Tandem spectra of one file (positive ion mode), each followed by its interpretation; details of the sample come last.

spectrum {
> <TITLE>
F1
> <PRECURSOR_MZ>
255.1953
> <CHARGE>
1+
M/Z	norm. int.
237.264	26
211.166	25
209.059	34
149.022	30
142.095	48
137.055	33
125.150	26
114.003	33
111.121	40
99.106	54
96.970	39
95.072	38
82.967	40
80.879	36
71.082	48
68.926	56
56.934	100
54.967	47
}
Ion formula probably C15H27O3+. Another ion of the same compound would help confirm this. Some main peaks are unassigned, so the spectrum may be mixed. Observed at 65 s.

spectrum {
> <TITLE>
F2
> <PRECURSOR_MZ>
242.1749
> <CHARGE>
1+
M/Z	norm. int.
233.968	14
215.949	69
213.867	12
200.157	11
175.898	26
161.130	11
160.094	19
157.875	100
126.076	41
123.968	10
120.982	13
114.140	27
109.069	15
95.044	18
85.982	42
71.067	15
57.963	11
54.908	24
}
Ion formula probably C13H24NO3+. Some main peaks are unassigned, so the spectrum may be mixed. Observed at 66 s.

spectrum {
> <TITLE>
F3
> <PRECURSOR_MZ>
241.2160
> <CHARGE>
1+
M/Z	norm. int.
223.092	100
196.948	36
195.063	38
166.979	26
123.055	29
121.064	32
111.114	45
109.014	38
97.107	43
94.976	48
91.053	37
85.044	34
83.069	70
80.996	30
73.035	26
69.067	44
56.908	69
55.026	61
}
Ion formula probably C15H29O2+. Some main peaks are unassigned, so the spectrum may be mixed. Observed at 67 s.

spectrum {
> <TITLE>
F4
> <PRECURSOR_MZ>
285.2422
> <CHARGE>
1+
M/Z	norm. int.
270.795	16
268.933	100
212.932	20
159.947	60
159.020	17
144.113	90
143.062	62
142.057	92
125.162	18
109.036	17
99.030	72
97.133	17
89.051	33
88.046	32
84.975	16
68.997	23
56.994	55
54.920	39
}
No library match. Formula: undetermined. Observed at 67 s.

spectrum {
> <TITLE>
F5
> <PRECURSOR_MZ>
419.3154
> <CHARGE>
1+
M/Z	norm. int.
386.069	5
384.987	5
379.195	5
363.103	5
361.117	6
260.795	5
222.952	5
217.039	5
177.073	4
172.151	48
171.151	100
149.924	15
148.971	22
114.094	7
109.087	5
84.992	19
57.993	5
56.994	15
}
Ion formula probably C26H43O4+. Some main peaks are unassigned, so the spectrum may be mixed. Observed at 67 s.

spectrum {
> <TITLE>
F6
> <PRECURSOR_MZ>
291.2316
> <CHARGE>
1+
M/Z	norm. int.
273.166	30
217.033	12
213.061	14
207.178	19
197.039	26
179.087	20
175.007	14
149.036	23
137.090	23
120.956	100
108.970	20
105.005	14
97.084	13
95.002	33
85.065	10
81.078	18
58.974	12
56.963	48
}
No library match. Formula: undetermined. Observed at 68 s.

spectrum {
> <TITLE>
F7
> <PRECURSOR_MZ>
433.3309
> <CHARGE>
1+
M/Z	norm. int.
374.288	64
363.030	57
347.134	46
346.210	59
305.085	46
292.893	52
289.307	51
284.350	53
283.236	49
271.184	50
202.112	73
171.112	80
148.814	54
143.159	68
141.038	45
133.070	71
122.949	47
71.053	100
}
Ion formula probably C27H45O4+. Some main peaks are unassigned, so the spectrum may be mixed. Observed at 68 s.

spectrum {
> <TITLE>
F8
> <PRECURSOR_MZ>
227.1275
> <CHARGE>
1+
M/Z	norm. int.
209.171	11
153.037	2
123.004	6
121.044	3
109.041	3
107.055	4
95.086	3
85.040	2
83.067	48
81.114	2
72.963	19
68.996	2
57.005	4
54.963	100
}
The ion is C12H19O4+. A better scan would help confirm this. Some main peaks are unassigned, so the spectrum may be mixed. Observed at 68 s.

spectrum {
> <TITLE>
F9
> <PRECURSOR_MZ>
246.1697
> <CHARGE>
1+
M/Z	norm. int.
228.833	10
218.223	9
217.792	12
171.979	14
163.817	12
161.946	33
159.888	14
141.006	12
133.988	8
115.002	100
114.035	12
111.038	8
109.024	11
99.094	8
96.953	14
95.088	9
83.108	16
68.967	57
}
Ion formula probably C12H24NO4+. A better scan would help confirm this. Some main peaks are unassigned, so the spectrum may be mixed. Observed at 68 s.

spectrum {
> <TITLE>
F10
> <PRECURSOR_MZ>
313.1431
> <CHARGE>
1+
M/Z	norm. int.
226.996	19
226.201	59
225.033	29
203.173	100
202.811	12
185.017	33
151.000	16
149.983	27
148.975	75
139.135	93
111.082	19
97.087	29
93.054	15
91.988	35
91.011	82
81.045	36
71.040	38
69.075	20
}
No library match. Formula: undetermined. Observed at 68 s.

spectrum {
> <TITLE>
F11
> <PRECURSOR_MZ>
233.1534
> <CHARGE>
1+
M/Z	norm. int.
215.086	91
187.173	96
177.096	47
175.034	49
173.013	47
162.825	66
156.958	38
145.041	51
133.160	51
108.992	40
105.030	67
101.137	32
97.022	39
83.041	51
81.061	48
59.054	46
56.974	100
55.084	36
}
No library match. Formula: undetermined. Observed at 68 s.

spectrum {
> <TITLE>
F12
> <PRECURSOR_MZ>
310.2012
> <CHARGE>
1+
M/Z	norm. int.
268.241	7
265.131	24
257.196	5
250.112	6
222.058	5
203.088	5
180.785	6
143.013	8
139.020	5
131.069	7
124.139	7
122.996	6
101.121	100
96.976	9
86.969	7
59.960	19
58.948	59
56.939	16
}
Ion formula probably C17H28NO4+. Observed at 69 s.

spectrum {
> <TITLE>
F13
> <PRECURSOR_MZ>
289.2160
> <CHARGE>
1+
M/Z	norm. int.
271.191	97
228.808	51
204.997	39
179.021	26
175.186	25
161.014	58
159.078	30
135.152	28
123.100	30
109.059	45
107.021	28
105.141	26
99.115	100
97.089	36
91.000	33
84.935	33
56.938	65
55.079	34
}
Ion formula probably C19H29O2+. Some main peaks are unassigned, so the spectrum may be mixed. Observed at 69 s.

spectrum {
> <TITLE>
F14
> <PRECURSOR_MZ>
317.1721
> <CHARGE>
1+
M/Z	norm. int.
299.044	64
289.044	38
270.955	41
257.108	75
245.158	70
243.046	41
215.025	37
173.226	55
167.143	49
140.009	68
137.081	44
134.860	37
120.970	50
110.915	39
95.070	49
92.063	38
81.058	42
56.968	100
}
Ion formula probably C17H26NaO4+. Some main peaks are unassigned, so the spectrum may be mixed. Observed at 69 s.

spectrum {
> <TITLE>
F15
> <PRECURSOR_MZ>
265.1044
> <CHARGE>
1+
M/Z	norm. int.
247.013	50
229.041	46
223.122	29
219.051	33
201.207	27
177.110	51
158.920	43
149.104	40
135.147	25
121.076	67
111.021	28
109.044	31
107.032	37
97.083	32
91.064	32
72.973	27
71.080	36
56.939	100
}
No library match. Formula: undetermined. Observed at 69 s.

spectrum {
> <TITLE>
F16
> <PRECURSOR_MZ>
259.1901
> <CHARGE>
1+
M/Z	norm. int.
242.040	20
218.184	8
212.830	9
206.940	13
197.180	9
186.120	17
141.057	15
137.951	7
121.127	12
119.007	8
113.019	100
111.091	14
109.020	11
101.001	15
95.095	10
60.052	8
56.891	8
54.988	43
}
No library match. Formula: undetermined. Observed at 69 s.

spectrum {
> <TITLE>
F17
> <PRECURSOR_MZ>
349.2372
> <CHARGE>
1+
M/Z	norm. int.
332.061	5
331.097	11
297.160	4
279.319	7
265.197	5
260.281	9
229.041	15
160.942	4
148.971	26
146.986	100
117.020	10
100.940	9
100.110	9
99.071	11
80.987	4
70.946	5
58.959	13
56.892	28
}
The ion is C21H33O4+. A better scan would help confirm this. Some main peaks are unassigned, so the spectrum may be mixed. Observed at 69 s.

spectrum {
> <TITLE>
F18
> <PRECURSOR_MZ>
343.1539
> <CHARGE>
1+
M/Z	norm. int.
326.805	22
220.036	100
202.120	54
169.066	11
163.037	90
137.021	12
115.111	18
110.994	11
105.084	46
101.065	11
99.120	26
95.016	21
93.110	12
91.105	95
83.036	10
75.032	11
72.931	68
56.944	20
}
Ion formula probably C20H23O5+. Some main peaks are unassigned, so the spectrum may be mixed. Observed at 70 s.

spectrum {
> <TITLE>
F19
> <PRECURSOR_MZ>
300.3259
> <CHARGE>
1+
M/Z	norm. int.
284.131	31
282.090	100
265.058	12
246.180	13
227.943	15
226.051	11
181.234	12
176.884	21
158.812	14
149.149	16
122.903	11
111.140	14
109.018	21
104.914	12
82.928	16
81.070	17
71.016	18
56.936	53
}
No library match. Formula: undetermined. Observed at 70 s.

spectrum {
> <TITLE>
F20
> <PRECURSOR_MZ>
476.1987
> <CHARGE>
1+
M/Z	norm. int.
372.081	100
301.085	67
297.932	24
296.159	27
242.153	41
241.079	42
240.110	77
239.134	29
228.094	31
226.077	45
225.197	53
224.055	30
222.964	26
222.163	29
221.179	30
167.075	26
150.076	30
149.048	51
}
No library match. Formula: undetermined. Observed at 71 s.

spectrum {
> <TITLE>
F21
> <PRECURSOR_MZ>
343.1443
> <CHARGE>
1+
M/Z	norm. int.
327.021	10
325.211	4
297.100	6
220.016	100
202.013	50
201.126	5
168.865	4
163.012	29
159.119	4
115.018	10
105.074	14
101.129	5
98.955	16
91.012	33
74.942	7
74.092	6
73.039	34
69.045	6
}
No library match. Formula: undetermined. Observed at 71 s.

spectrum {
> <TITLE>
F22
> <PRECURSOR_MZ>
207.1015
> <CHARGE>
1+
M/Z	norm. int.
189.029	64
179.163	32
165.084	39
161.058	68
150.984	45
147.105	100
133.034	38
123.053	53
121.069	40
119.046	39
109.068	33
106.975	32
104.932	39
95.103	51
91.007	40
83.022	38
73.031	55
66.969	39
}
Ion formula probably C12H15O3+. Some main peaks are unassigned, so the spectrum may be mixed. Observed at 71 s.

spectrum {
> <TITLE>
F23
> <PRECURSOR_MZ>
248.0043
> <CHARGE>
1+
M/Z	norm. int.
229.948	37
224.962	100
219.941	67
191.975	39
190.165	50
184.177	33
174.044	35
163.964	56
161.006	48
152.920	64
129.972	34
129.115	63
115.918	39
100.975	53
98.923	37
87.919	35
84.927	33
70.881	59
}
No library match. Formula: undetermined. Observed at 74 s.

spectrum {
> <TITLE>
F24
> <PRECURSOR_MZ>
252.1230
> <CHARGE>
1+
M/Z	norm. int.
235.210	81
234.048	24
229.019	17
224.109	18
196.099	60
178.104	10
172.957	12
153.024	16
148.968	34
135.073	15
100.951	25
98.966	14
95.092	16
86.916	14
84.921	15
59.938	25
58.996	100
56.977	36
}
Ion formula probably C13H18NO4+. Some main peaks are unassigned, so the spectrum may be mixed. Observed at 75 s.

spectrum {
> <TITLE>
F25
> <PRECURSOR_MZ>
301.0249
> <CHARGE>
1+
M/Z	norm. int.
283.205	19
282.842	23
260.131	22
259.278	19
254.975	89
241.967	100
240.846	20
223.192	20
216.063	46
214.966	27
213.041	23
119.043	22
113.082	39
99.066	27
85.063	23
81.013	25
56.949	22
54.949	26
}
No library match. Formula: undetermined. Observed at 75 s.

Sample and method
Organism: Homo sapiens
Instrument: Orbitrap Eclipse
Material: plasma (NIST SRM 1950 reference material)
Method: MS/MS in quadrupole linear ion trap
Study: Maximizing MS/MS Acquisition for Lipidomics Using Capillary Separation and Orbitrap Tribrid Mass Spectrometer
